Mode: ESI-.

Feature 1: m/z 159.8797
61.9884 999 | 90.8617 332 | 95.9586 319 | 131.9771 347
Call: Likely inorganic or metal-containing ion. Retention 933 s. CE 53.

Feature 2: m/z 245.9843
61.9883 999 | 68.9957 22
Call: Tentative formulas, best first: C4H9NO7PS- 0.26. Retention 929 s. CE 53.

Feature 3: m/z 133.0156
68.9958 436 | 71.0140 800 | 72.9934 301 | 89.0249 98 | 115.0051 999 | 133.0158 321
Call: Ion formula probably C5HN4O-. A better scan would help confirm this. Retention 926 s. CE 53.

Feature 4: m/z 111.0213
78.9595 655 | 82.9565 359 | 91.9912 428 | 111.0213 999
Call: Likely inorganic or metal-containing ion. A better scan would help confirm this. Retention 930 s. CE 53.

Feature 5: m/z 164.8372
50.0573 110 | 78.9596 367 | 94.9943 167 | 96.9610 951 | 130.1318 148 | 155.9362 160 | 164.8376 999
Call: Likely inorganic or metal-containing ion. Retention 943 s. CE 53.

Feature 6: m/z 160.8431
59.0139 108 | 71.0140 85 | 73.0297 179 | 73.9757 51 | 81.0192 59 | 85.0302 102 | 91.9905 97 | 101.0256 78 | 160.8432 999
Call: Likely inorganic or metal-containing ion. A better scan would help confirm this. Retention 936 s. CE 53.

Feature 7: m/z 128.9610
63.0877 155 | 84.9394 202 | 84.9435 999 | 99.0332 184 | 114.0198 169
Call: Likely inorganic or metal-containing ion. A better scan would help confirm this. The spectrum may be mixed. Retention 927 s. CE 53.

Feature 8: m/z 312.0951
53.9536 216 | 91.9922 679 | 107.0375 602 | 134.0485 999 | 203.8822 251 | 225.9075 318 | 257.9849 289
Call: Ion formula probably C11H14N5O6-. A better scan would help confirm this. Some main peaks are unassigned, so the spectrum may be mixed. Retention 940 s. CE 53.

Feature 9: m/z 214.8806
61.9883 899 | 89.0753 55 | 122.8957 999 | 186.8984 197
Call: Likely inorganic or metal-containing ion. Retention 940 s. CE 53.

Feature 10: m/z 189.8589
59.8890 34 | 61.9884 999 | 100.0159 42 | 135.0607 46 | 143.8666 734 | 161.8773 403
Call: Likely inorganic or metal-containing ion. A better scan would help confirm this. Retention 936 s. CE 53.

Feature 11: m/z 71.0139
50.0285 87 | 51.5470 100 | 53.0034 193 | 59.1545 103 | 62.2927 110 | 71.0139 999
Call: Ion formula probably C3H3O2-. Possibly formed in the source. Retention 924 s. CE 53.

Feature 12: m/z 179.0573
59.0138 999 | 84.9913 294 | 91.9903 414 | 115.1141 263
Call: Ion formula probably C7H7N4O2-. Retention 940 s. CE 53.
Fragment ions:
59.0138: C2H3O2-

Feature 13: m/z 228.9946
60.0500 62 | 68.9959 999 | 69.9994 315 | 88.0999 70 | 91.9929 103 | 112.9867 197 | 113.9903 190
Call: Composition C4H3F6O4-; not identified further. Class: Organooxygen compounds. A better scan would help confirm this. Retention 940 s. CE 53.
Fragment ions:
112.9867: C2F3O2-
68.9959: CF3-

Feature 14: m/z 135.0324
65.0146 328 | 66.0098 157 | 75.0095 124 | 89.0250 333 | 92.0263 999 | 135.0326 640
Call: Losses from the precursor: HNCO to 92.0263. By mass alone: 89.0250 C3H5O3-. Commonly read as 89.0250 (lactate), though other structures fit. Retention 926 s. CE 53.

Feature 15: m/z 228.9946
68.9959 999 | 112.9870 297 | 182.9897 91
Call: Ion formula probably C4H3F6O4-. Retention 945 s. CE 53.
Fragment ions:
182.9897: C3HF6O2- (CH2O2 lost)
68.9959: CF3-

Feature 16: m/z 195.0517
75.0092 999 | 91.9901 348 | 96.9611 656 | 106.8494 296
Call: Ion formula probably C6H11O7-. A better scan would help confirm this. Retention 933 s. CE 53.
Fragment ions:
75.0092: C2H3O3-

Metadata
Organism: Mus musculus
Acquired on: Thermo Q Exactive Orbitrap
Material: duodenum intestinal content
Time: 4 h after injection
Treatment: vehicle (saline)
Sample: treatment group: Vehicle; sample source: Intestinal content
Data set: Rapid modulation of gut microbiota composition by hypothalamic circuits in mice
